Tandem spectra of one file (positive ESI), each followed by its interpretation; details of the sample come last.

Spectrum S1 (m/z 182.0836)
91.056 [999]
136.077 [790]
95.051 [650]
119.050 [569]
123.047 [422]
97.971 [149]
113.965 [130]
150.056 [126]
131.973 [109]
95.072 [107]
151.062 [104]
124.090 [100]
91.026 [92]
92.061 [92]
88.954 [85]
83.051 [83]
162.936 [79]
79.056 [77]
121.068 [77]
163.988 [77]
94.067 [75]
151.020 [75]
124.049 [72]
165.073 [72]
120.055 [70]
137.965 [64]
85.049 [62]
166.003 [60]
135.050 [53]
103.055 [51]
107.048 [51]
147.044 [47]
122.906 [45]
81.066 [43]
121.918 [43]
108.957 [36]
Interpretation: Best ion formula, uncertain: C6H16NO3S+. This scan alone may not settle the call. Retention time: 0.5 min.

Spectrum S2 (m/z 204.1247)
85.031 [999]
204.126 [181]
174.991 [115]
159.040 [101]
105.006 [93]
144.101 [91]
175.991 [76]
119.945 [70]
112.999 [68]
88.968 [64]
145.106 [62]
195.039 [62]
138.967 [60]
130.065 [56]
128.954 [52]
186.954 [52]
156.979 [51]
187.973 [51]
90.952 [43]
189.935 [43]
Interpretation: The ion is C9H18NO4+. This scan alone may not settle the call. Much of the strong signal is not assigned to this ion. Retention time: 0.5 min.

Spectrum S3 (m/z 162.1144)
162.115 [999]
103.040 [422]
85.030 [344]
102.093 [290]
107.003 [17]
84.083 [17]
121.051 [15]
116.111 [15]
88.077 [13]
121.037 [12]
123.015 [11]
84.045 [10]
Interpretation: Mass differences fit C3H9N to 103.040, C2H4O2 to 102.093. Retention time: 0.4 min.

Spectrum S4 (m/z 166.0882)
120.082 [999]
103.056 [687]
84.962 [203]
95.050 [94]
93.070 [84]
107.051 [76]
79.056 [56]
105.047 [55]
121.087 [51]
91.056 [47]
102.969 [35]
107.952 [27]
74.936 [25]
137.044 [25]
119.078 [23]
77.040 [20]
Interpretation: Mass differences fit CH2O2 to 120.082. Retention time: 0.6 min.

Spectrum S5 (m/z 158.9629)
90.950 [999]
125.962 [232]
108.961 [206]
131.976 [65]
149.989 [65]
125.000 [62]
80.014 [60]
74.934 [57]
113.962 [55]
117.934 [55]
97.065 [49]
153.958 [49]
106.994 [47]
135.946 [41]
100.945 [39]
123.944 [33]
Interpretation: Likely inorganic or metal-containing ion. Confidence 0.80. Retention time: 0.2 min.

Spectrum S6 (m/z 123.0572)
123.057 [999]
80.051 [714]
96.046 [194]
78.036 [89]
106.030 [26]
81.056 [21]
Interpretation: Mass differences fit HCN to 96.046, HNCO to 80.051, CH3NO to 78.036. Retention time: 0.4 min.

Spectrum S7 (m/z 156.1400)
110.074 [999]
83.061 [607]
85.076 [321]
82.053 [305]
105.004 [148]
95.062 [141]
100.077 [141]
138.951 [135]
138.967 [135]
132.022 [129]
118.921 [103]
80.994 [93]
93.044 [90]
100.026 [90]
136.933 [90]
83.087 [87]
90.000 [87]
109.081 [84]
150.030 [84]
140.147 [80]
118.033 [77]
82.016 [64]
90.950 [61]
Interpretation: Mass differences fit C4H8 to 100.077. Low-mass fragments fit 100.077 C5H10NO+. Retention time: 0.4 min.

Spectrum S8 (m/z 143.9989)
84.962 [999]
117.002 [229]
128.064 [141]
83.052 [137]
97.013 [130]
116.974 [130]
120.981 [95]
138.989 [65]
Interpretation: Likely inorganic or metal-containing ion. Confidence 0.80. Retention time: 0.9 min.

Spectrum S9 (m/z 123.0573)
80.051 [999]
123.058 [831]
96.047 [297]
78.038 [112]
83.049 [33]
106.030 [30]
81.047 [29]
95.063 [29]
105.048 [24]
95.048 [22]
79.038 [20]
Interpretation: Mass differences fit HCN to 96.047, HNCO to 80.051. Retention time: 0.9 min.

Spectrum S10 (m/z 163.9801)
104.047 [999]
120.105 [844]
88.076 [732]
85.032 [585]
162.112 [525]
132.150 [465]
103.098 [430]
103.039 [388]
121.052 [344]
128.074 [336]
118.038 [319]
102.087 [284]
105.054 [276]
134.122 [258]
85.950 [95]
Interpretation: Unknown. Retention time: 0.3 min.

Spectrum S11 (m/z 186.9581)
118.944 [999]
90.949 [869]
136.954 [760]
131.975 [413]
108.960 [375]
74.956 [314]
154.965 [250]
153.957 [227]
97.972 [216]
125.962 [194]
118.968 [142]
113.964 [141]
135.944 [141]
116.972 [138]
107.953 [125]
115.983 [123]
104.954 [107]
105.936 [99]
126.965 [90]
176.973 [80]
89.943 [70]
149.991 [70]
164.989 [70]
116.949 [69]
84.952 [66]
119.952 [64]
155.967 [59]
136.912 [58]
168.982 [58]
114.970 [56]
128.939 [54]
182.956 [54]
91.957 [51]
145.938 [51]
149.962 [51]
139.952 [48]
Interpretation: Likely inorganic or metal-containing ion. Confidence 0.80. Retention time: 0.2 min.

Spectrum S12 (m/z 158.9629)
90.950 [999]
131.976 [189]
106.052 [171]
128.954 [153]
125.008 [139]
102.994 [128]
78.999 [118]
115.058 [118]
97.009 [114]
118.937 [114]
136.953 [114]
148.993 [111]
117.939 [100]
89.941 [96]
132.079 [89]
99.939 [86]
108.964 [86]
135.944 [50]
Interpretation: Likely inorganic or metal-containing ion. This scan alone may not settle the call. Confidence 0.69. Retention time: 0.9 min.

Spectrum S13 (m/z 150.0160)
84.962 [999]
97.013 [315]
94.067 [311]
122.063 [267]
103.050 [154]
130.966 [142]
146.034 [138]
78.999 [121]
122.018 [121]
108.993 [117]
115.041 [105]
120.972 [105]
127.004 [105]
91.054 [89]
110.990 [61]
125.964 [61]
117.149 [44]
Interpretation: Likely inorganic or metal-containing ion. This scan alone may not settle the call. Confidence 0.54. Retention time: 0.9 min.

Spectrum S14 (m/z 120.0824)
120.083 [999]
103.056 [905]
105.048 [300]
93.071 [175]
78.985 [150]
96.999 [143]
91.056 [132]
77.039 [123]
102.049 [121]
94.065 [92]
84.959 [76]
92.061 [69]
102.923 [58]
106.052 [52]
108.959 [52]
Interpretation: Mass differences fit NH3 to 103.056, HCN to 93.071. Low-mass fragments fit 94.065 C6H8N+, 77.039 C6H5+. Retention time: 1.0 min.

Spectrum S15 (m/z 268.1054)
136.063 [999] C7H8N2O+•
137.047 [230] C7H7NO2+•
119.036 [108] C5H3N4+
110.037 [31]
Interpretation: Likely Adenosine, Nc1ncnc2c1ncn2C1OC(CO)C(O)C1O (C10H13N5O4, [M+H]+). Confidence 0.84. Retention time: 0.8 min.
Candidates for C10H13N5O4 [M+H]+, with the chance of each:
0.84 Adenosine, Nc1ncnc2c1ncn2C1OC(CO)C(O)C1O
0.16 none of these

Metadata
Organism: Mus musculus
Instrument: maXis
Material: heart tissue
Health: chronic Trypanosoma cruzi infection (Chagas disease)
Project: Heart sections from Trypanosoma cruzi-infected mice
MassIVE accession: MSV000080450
